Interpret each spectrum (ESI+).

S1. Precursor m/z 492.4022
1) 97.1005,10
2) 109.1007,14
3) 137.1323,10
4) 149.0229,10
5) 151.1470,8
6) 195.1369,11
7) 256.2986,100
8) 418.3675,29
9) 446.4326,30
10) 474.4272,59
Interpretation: By mass alone: 151.1470 C11H19+, 137.1323 C10H17+, 109.1007 C8H13+, 97.1005 C7H13+. It comes off at 48.5 min.

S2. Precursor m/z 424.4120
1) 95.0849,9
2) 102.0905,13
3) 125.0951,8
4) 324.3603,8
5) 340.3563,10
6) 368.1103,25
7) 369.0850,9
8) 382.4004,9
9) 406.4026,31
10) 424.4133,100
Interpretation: By mass alone: 95.0849 C7H11+. It comes off at 47.2 min.

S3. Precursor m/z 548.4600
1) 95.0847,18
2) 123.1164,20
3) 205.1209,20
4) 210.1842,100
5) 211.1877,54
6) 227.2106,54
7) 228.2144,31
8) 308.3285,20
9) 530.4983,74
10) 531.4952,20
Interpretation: By mass alone: 123.1164 C9H15+, 95.0847 C7H11+. It comes off at 46.7 min.

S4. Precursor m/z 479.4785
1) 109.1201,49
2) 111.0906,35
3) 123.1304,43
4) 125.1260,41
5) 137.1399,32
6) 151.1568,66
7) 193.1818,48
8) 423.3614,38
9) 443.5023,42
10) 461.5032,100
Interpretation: By mass alone: 111.0906 C6H11N2+. It comes off at 49.3 min.

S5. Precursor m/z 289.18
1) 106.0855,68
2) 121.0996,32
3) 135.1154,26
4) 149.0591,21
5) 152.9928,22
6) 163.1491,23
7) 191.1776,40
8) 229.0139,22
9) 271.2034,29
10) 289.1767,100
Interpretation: By mass alone: 135.1154 C10H15+. It comes off at 47.3 min.

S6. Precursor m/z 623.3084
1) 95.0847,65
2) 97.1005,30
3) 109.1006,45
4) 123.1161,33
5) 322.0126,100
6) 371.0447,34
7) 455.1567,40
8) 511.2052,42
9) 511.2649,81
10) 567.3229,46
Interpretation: By mass alone: 123.1161 C9H15+, 109.1006 C8H13+, 97.1005 C7H13+, 95.0847 C7H11+. It comes off at 46.7 min.

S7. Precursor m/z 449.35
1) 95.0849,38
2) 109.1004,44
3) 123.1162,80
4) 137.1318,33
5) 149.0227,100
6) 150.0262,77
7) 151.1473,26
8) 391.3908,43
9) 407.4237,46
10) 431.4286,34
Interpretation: By mass alone: 151.1473 C11H19+, 137.1318 C10H17+, 123.1162 C9H15+, 109.1004 C8H13+, 95.0849 C7H11+. It comes off at 47.4 min.

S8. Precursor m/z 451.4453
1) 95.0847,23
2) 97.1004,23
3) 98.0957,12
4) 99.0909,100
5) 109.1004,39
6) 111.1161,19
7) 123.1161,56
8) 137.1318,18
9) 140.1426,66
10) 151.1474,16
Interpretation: By mass alone: 151.1474 C11H19+, 140.1426 C9H18N+, 137.1318 C10H17+, 123.1161 C9H15+, 111.1161 C8H15+, 109.1004 C8H13+, 99.0909 C5H11N2+, 98.0957 C6H12N+, 97.1004 C7H13+, 95.0847 C7H11+. It comes off at 46.5 min.

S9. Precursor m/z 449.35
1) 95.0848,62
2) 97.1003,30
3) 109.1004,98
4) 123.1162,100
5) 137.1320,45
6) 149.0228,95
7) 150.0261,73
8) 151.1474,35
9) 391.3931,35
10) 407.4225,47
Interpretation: By mass alone: 151.1474 C11H19+, 137.1320 C10H17+, 123.1162 C9H15+, 109.1004 C8H13+, 97.1003 C7H13+, 95.0848 C7H11+. It comes off at 48.5 min.

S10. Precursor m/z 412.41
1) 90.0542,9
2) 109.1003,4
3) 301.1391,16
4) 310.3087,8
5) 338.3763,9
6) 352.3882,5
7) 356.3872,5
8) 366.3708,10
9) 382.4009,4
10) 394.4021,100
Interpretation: By mass alone: 90.0542 C3H8NO2+. It comes off at 48.8 min.

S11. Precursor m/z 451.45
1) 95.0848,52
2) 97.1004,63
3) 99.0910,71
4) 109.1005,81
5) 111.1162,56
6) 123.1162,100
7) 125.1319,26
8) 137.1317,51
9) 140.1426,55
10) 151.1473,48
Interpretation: By mass alone: 151.1473 C11H19+, 140.1426 C9H18N+, 137.1317 C10H17+, 125.1319 C9H17+, 123.1162 C9H15+, 111.1162 C8H15+, 109.1005 C8H13+, 99.0910 C5H11N2+, 97.1004 C7H13+, 95.0848 C7H11+. It comes off at 47.7 min.

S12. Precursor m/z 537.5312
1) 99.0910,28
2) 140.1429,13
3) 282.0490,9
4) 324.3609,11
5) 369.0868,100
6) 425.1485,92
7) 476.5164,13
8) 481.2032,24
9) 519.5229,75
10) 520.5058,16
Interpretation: By mass alone: 140.1429 C9H18N+, 99.0910 C5H11N2+. It comes off at 48.6 min.

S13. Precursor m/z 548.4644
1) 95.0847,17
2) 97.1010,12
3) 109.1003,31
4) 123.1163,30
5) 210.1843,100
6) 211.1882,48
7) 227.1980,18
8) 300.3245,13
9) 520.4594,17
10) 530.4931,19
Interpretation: By mass alone: 123.1163 C9H15+, 109.1003 C8H13+, 97.1010 C7H13+, 95.0847 C7H11+. It comes off at 47.8 min.

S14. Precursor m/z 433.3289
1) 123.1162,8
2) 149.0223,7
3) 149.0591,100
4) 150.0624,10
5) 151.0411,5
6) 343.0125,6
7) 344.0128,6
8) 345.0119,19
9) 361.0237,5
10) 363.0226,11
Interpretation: By mass alone: 123.1162 C9H15+. It comes off at 49.5 min.

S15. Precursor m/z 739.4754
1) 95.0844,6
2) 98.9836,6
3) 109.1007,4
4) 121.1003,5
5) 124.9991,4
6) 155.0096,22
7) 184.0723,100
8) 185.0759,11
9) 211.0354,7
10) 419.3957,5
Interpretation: By mass alone: 121.1003 C9H13+, 95.0844 C7H11+. It comes off at 47.1 min.

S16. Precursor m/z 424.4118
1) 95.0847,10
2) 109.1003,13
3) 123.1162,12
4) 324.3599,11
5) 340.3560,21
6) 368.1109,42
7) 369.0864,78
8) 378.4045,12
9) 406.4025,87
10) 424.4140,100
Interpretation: By mass alone: 123.1162 C9H15+, 109.1003 C8H13+, 95.0847 C7H11+. It comes off at 48.3 min.

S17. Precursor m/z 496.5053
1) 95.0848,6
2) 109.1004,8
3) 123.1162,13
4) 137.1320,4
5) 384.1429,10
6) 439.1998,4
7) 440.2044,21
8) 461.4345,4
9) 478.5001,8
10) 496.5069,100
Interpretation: By mass alone: 137.1320 C10H17+, 123.1162 C9H15+, 109.1004 C8H13+, 95.0848 C7H11+. It comes off at 48.6 min.

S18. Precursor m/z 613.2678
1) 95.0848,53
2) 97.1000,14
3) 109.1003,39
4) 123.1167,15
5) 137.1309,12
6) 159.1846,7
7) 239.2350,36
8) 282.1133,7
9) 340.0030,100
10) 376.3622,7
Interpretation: By mass alone: 159.1846 C9H23N2+, 123.1167 C9H15+, 109.1003 C8H13+, 97.1000 C7H13+, 95.0848 C7H11+. It comes off at 48.6 min.

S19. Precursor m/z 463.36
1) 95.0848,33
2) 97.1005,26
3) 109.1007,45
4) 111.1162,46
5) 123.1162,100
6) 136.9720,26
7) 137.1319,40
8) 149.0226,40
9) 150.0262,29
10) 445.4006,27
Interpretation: By mass alone: 137.1319 C10H17+, 123.1162 C9H15+, 111.1162 C8H15+, 109.1007 C8H13+, 97.1005 C7H13+, 95.0848 C7H11+. It comes off at 48.4 min.

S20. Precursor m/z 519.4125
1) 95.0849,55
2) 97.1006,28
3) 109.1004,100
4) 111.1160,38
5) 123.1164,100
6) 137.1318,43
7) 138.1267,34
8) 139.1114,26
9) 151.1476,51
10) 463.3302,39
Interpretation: By mass alone: 151.1476 C11H19+, 139.1114 C9H15O+, 138.1267 C9H16N+, 137.1318 C10H17+, 123.1164 C9H15+, 111.1160 C8H15+, 109.1004 C8H13+, 97.1006 C7H13+, 95.0849 C7H11+. It comes off at 49.0 min.

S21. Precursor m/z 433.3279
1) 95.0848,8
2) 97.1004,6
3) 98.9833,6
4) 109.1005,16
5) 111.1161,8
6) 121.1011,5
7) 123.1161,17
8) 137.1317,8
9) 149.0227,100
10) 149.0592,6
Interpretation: By mass alone: 137.1317 C10H17+, 123.1161 C9H15+, 121.1011 C9H13+, 111.1161 C8H15+, 109.1005 C8H13+, 97.1004 C7H13+, 95.0848 C7H11+. It comes off at 48.5 min.

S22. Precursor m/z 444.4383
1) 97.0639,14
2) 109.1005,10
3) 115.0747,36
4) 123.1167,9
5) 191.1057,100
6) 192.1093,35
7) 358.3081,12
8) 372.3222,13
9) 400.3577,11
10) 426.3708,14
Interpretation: By mass alone: 123.1167 C9H15+, 109.1005 C8H13+. It comes off at 48.7 min.

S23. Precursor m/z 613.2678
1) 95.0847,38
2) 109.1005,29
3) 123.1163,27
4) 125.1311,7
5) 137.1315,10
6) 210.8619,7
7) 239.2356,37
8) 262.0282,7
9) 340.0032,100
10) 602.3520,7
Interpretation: By mass alone: 137.1315 C10H17+, 125.1311 C9H17+, 123.1163 C9H15+, 109.1005 C8H13+, 95.0847 C7H11+. It comes off at 47.6 min.

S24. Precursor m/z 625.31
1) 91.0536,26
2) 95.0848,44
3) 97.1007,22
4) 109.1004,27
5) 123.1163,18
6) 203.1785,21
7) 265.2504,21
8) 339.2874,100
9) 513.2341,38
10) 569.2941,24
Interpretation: By mass alone: 123.1163 C9H15+, 109.1004 C8H13+, 97.1007 C7H13+, 95.0848 C7H11+, 91.0536 C7H7+. It comes off at 47.1 min.

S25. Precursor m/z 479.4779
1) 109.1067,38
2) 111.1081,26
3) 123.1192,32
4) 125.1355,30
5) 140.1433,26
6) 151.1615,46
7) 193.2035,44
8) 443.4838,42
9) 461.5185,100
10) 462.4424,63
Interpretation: By mass alone: 140.1433 C9H18N+. It comes off at 47.3 min.

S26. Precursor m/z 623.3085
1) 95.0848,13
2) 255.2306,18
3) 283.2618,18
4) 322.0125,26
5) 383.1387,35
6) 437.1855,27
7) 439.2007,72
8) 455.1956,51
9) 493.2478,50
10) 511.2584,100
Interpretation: By mass alone: 95.0848 C7H11+. It comes off at 49.3 min.

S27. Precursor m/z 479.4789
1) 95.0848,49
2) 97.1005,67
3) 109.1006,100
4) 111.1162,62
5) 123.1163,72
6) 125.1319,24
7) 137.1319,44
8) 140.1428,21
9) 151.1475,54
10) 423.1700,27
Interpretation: By mass alone: 151.1475 C11H19+, 140.1428 C9H18N+, 137.1319 C10H17+, 125.1319 C9H17+, 123.1163 C9H15+, 111.1162 C8H15+, 109.1006 C8H13+, 97.1005 C7H13+, 95.0848 C7H11+. It comes off at 48.3 min.

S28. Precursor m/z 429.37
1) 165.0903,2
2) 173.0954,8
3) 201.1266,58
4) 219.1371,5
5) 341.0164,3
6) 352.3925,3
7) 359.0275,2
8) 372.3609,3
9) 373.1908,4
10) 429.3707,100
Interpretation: Unknown. It comes off at 49.1 min.

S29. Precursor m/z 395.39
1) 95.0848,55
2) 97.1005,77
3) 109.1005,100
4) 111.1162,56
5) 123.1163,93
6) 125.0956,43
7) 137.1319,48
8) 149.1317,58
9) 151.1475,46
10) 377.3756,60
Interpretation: By mass alone: 151.1475 C11H19+, 149.1317 C11H17+, 137.1319 C10H17+, 123.1163 C9H15+, 111.1162 C8H15+, 109.1005 C8H13+, 97.1005 C7H13+, 95.0848 C7H11+. It comes off at 47.1 min.

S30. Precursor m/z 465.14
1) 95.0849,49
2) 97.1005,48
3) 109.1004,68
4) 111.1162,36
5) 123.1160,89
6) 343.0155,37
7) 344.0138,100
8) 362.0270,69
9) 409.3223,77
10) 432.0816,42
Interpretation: By mass alone: 123.1160 C9H15+, 111.1162 C8H15+, 109.1004 C8H13+, 97.1005 C7H13+, 95.0849 C7H11+. It comes off at 49.6 min.

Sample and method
Source: Homo sapiens
Acquired on: LTQ Orbitrap Velos
Study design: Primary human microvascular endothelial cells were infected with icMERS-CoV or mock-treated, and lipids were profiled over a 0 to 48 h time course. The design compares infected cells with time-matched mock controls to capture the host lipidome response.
This injection: material: primary human microvascular endothelial cells; method: lipidomics, positive mode, HSS T3 column, LTQ Orbitrap Velos; treatment: icMERS-CoV infection; extract: MPLEx chloroform phase (lipids); time: 48 h
Title: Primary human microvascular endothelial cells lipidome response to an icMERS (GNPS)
Tags: omics, lipidomics, MERS-CoV
